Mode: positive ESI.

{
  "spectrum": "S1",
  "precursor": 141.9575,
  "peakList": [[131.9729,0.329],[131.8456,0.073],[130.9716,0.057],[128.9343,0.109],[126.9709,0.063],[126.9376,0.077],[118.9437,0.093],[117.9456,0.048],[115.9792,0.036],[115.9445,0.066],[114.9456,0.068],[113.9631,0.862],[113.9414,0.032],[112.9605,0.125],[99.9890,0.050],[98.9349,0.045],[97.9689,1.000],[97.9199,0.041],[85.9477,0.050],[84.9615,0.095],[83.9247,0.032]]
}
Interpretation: Reads as inorganic or metal-containing ion. Confidence 0.80. It comes off at 454 s.

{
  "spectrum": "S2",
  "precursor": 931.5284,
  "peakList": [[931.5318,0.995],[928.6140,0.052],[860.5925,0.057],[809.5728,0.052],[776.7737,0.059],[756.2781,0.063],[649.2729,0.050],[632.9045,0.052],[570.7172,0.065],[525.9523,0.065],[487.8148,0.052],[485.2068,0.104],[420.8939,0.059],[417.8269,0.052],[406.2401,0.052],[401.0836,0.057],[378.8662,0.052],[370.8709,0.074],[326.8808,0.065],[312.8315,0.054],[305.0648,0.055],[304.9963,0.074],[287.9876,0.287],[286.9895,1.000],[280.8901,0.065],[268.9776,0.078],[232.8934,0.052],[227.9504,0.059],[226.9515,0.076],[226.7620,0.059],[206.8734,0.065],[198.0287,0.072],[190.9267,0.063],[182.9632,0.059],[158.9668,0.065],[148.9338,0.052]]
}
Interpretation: C49H81NaO13P+; most likely C49H81O13P as [M+Na]+. No structure assigned. A better scan would help confirm this. Confidence 0.71. It comes off at 449 s.

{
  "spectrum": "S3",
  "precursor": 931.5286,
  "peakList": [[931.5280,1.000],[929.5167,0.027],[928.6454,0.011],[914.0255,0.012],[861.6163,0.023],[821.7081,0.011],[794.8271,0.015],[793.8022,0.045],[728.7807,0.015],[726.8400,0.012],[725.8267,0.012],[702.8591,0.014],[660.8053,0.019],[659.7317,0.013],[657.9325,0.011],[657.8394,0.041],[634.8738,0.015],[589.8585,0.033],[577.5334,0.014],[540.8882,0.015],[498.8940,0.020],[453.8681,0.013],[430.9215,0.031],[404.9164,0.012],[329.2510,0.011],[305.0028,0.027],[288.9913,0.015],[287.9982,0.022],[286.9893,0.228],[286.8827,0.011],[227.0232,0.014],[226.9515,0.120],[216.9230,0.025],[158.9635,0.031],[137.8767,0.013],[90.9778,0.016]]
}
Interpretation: Best ion formula, uncertain: C49H81NaO13P+. A better scan would help confirm this. It comes off at 450 s.

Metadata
Organism or sample type: Homo sapiens
Mass spectrometer: maXis
Preparation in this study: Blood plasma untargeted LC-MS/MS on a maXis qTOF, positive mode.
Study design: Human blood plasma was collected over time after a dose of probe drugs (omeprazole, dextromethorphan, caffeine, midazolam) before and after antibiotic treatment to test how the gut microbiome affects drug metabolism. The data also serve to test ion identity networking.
Run details: clinical group: before antibiotics; method: LC-MS/MS positive mode maXis; material: blood plasma; treatment: probe drugs (omeprazole, dextromethorphan, caffeine, midazolam); time: 480 min after dosing
Title: INN - Drug Metabolism Blood
